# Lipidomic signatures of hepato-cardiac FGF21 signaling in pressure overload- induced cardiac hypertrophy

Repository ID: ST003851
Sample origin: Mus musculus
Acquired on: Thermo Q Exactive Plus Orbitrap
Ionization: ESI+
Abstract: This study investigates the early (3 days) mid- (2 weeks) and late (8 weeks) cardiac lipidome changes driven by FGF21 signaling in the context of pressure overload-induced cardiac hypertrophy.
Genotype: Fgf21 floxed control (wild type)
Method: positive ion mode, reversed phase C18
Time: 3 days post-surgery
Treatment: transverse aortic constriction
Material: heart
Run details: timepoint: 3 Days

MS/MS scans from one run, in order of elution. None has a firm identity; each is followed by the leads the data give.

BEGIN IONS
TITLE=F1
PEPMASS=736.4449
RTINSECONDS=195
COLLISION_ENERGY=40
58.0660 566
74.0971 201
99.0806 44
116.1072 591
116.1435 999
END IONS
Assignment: Tentative formulas, best first: C36H66NO14+ (91% of fragment height). By mass alone: 116.1435 C7H18N+, 74.0971 C4H12N+, 58.0660 C3H8N+. The spectrum may be mixed.

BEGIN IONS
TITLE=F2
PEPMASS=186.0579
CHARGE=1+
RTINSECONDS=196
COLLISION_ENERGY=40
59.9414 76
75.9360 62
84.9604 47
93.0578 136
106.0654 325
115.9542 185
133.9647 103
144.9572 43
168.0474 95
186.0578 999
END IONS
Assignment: Ion formula probably C8H12NO2S+. The call may need more than this one scan.

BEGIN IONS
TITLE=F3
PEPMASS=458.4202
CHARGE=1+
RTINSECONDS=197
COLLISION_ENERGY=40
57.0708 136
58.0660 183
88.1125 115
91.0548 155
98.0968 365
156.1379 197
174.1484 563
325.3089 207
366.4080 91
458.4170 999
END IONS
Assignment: By mass alone: 98.0968 C6H12N+, 91.0548 C7H7+, 88.1125 C5H14N+, 58.0660 C3H8N+, 57.0708 C4H9+. Possible markers: 91.0548 (benzyl or tropylium).
